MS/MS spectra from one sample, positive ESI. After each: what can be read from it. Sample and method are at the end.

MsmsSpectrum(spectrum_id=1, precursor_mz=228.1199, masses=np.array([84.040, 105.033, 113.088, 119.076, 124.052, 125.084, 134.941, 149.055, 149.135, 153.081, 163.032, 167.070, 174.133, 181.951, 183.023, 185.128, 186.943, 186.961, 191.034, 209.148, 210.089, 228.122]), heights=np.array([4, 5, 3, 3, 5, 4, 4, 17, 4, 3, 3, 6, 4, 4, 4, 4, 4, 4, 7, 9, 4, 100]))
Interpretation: Unassigned. Retention 0.9 min.

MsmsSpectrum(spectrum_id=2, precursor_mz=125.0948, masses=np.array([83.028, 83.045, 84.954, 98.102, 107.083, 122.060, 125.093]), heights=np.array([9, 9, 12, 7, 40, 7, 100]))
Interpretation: Tentative composition C6H14NaO+. A better scan would help confirm this. Retention 1.6 min.

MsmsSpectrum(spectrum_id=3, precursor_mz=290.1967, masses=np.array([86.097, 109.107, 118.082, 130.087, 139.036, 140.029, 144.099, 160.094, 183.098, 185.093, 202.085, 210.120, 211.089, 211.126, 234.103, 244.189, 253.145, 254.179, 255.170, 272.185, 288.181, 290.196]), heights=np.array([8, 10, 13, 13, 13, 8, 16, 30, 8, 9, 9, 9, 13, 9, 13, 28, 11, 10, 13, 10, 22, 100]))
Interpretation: Neutral losses: H2O to 272.185, CH2O2 to 244.189. By mass alone: 86.097 C5H12N+. Possible markers: 86.097 (leucine or isoleucine immonium). Retention 2.6 min.

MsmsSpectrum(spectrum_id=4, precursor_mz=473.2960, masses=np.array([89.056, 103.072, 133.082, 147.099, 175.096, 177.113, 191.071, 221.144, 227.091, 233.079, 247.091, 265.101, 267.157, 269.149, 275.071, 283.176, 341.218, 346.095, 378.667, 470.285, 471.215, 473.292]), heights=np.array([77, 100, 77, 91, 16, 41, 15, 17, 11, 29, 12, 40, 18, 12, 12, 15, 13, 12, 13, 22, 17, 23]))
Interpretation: Likely formula C21H44O11 ([M+H]+, ion C21H45O11+). Some main peaks are unassigned, so the spectrum may be mixed. Retention 2.7 min.

MsmsSpectrum(spectrum_id=5, precursor_mz=539.3050, masses=np.array([126.122, 137.060, 189.091, 227.176, 267.156, 268.162, 275.119, 281.137, 285.134, 293.133, 295.152, 308.158, 329.083, 337.105, 473.143, 475.140, 477.172, 536.357, 537.145, 537.223, 537.300, 539.305]), heights=np.array([1, 1, 1, 1, 3, 1, 1, 1, 2, 1, 1, 1, 1, 2, 2, 1, 1, 1, 2, 1, 1, 100]), ion=["", "C8H9O2+", "C12H13O2+", "", "", "", "", "", "", "", "", "", "", "", "", "", "", "", "", "", "", ""])
Interpretation: Tentatively Gln-C7:0, CCCCCCC(=O)NC(CCC(N)=O)C(=O)O or a related isomer (C12H22N2O4, [2M+Na]+). Another ion of the same compound would help confirm this. Estimated probability 0.65. Retention 2.7 min.

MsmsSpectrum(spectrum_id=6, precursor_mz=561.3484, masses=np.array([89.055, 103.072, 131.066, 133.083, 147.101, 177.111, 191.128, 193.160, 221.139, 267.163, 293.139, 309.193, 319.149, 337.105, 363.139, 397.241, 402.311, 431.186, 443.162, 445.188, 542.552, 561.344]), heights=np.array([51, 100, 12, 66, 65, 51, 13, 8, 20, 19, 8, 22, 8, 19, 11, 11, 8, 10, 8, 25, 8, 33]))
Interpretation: Likely formula C25H52O13 ([M+H]+, ion C25H53O13+). Some main peaks are unassigned, so the spectrum may be mixed. Retention 2.8 min.

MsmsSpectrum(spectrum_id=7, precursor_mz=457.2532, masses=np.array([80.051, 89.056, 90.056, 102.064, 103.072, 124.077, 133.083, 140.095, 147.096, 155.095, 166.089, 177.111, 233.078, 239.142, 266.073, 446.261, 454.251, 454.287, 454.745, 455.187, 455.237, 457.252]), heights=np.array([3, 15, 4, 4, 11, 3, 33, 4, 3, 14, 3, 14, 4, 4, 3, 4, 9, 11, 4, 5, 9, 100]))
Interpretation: By mass alone: 102.064 C3H8N3O+, 90.056 C3H8NO2+, 80.051 C5H6N+. Retention 3.0 min.

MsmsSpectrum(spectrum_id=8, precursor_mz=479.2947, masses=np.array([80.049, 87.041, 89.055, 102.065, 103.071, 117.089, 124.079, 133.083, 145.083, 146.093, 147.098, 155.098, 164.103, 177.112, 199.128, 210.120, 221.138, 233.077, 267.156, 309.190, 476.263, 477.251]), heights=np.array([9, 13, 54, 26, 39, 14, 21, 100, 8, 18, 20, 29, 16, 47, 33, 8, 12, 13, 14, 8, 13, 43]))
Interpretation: By mass alone: 80.049 C5H6N+. Retention 3.0 min.

MsmsSpectrum(spectrum_id=9, precursor_mz=534.3137, masses=np.array([89.054, 103.072, 129.073, 131.069, 133.083, 147.100, 151.083, 166.088, 173.097, 177.107, 188.104, 195.107, 210.115, 217.123, 221.138, 232.136, 239.133, 254.142, 307.151, 309.175, 531.793, 532.285]), heights=np.array([72, 92, 21, 13, 100, 52, 26, 29, 36, 30, 50, 44, 46, 49, 16, 13, 26, 14, 13, 16, 16, 14]), ion=["", "", "C7H13S+", "C6H11O3+", "", "C7H15O3+", "", "C6H16NO2S+", "C12H13O+", "", "", "", "C8H20NO3S+", "", "C10H21O5+", "C11H22NO2S+", "", "C10H24NO4S+", "", "", "", ""])
Interpretation: Tentative composition C26H48NO8S+. Another ion of the same compound would help confirm this. Estimated probability 0.52. Retention 3.1 min.

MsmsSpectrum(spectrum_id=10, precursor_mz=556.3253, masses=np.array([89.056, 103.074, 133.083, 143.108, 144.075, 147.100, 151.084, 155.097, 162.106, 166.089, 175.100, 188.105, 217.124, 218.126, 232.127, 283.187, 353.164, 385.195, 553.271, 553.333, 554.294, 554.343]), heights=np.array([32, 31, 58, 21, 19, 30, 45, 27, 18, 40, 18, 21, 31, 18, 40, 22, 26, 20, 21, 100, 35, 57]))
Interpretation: By mass alone: 144.075 C5H10N3O2+, 143.108 C8H15O2+. Retention 3.1 min.

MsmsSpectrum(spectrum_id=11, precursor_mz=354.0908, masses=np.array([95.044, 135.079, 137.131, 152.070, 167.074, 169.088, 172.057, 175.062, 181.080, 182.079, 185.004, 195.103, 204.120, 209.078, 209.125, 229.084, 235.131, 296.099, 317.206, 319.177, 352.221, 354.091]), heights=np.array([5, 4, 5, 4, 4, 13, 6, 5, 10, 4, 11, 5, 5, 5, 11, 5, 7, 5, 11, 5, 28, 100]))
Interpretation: Tentative composition C18H16N3O3S+. Retention 3.5 min.

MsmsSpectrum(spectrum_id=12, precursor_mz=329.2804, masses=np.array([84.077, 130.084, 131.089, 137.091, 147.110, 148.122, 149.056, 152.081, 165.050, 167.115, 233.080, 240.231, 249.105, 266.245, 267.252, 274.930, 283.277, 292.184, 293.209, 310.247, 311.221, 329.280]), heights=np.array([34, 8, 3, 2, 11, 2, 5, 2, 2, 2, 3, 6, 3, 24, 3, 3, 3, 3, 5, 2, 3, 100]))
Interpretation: Tentative composition C18H37N2O3+. Retention 3.6 min.

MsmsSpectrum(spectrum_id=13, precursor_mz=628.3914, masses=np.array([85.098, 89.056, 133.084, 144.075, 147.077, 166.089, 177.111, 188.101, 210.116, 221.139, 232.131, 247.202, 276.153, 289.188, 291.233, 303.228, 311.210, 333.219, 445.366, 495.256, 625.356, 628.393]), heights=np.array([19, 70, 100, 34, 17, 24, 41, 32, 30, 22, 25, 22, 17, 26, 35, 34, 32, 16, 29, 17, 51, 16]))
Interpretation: By mass alone: 144.075 C5H10N3O2+. Retention 4.6 min.

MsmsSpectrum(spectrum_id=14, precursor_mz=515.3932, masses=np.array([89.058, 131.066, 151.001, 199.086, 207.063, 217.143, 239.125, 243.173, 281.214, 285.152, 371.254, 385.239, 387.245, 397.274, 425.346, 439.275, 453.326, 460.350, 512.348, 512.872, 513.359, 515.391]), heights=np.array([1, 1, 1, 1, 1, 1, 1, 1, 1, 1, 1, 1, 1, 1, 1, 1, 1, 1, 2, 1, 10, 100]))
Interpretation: By mass alone: 89.058 C4H9O2+. Retention 5.2 min.

MsmsSpectrum(spectrum_id=15, precursor_mz=444.3696, masses=np.array([135.116, 163.144, 170.115, 171.114, 187.152, 188.128, 189.130, 190.139, 191.105, 206.139, 207.143, 271.200, 314.311, 359.029, 423.369, 426.350, 427.356, 428.358, 441.331, 442.337, 442.369, 444.369]), heights=np.array([3, 2, 2, 2, 2, 100, 6, 2, 2, 19, 2, 2, 2, 2, 2, 2, 12, 3, 3, 3, 4, 33]), ion=["", "", "", "", "", "C9H18NO3+", "", "", "", "C9H20NO4+", "", "", "", "", "", "", "", "", "", "", "", "C25H50NO5+ precursor"])
Interpretation: Tentative composition C25H50NO5+. A better scan would help confirm this. Estimated probability 0.77. Retention 5.4 min.

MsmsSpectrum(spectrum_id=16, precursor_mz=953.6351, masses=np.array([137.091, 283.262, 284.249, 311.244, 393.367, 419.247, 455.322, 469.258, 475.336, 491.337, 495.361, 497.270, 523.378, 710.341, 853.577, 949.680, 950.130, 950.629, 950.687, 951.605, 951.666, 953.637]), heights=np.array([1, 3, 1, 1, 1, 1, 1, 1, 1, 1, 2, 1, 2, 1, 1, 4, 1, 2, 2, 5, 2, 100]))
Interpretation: Tentative composition C47H94NaO17+. Another ion of the same compound would help confirm this. Retention 5.5 min.

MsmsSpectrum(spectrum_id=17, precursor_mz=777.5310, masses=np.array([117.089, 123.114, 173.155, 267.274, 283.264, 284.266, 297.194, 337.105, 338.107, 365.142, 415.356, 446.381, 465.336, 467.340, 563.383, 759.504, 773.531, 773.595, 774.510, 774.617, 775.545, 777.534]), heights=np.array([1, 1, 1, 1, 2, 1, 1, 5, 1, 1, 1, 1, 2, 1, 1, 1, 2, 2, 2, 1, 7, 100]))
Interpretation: Tentative composition C43H79NaO8P+. Another ion of the same compound would help confirm this. Retention 5.6 min.

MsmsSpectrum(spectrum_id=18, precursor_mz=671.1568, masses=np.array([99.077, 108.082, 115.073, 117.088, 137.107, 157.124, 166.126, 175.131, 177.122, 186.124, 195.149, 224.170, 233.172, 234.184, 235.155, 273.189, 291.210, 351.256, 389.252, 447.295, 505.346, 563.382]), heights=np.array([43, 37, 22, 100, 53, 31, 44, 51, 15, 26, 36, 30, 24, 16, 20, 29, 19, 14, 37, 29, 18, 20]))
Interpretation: By mass alone: 137.107 C8H13N2+, 108.082 C7H10N+. Retention 6.3 min.

MsmsSpectrum(spectrum_id=19, precursor_mz=454.4279, masses=np.array([141.152, 198.183, 199.187, 215.138, 216.185, 226.215, 227.219, 244.229, 245.225, 254.246, 304.188, 324.032, 337.208, 366.832, 375.361, 381.796, 407.098, 413.358, 424.838, 438.228, 439.349, 452.372]), heights=np.array([5, 22, 8, 5, 8, 100, 42, 25, 15, 10, 6, 8, 5, 6, 5, 6, 7, 5, 7, 6, 6, 5]), ion=["", "C12H24NO+", "", "", "", "C14H28NO+", "", "C14H30NO2+", "C18H29+", "C16H32NO+", "", "", "", "", "C26H47O+", "", "", "", "", "", "", ""])
Interpretation: Likely formula C28H55NO3 ([M+H]+, ion C28H56NO3+). A better scan would help confirm this. Estimated probability 0.84. Retention 6.5 min.
Ranked candidates for C28H55NO3 [M+H]+: CCCCCCCCCCCCCC(=O)OCCNC(=O)CCCCCCCCCCC (in silico), p=0.08; CCCCCCCCCCCCCC(=O)NCCCCCCCCCCCCCC(=O)O (in silico), p=0.04; other, p=0.88

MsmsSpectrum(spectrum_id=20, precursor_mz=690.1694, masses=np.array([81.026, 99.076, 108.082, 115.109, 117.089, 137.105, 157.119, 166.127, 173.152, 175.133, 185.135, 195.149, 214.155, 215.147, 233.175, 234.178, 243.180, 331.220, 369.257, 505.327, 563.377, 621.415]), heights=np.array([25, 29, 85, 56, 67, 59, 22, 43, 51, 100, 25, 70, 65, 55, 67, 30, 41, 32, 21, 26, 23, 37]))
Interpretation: By mass alone: 108.082 C7H10N+. Retention 6.8 min.

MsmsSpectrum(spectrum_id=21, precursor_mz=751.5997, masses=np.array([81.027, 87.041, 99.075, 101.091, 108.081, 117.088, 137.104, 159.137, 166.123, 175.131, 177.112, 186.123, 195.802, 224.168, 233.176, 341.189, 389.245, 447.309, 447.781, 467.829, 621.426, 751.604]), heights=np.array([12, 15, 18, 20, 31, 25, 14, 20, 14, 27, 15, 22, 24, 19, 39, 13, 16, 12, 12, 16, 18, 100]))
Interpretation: By mass alone: 108.081 C7H10N+. Retention 6.8 min.

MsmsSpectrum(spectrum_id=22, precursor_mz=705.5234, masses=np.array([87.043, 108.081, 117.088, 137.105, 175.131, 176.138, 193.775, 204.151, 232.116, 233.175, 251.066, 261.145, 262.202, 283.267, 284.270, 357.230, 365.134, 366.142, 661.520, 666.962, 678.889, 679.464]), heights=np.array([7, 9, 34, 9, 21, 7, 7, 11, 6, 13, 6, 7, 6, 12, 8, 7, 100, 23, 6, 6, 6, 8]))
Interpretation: By mass alone: 108.081 C7H10N+, 87.043 C4H7O2+. Retention 6.9 min.

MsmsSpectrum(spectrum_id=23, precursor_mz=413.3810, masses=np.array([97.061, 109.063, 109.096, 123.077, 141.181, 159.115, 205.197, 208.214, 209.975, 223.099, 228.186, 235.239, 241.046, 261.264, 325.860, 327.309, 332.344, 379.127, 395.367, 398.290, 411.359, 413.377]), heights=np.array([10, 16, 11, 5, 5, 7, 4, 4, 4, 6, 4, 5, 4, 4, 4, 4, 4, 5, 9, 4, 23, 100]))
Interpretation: Tentative composition C29H49O+. A better scan would help confirm this. Retention 7.2 min.

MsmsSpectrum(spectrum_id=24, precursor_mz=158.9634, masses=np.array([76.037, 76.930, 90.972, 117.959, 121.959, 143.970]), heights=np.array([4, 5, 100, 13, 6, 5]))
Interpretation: Likely inorganic or metal-containing ion. A better scan would help confirm this. Estimated probability 0.76. Retention 7.5 min.

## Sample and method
Source: Homo sapiens
MS platform: maXis
Study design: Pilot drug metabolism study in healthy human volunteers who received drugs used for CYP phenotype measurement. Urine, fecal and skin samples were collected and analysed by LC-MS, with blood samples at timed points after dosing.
Clinical group: healthy
Material: skin
Study: DrugMetabolism
Keywords: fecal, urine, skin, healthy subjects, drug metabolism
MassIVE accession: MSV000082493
